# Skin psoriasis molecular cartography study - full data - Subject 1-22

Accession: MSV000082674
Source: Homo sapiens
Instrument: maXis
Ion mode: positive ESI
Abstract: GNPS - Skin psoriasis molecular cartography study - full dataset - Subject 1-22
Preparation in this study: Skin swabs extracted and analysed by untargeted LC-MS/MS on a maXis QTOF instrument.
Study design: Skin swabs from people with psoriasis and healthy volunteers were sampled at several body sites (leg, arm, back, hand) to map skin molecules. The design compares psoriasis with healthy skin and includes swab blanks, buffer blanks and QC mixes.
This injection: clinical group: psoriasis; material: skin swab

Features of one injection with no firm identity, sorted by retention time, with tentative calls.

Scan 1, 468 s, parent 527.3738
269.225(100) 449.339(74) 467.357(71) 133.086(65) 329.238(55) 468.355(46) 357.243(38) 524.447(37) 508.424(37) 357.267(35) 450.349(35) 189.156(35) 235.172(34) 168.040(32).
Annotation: Best ion formula, uncertain: C33H51O5+. This scan alone may not settle the call. Much of the strong signal is not assigned to this ion.

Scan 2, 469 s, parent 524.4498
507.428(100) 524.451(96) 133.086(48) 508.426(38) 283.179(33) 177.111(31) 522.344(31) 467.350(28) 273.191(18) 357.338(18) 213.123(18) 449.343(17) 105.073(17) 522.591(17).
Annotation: Best ion formula, uncertain: C28H62NO7+.

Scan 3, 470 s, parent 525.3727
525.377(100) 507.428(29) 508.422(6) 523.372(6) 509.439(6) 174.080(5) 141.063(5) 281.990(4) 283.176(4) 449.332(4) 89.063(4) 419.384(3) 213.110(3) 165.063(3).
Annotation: Formula: undetermined. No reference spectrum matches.
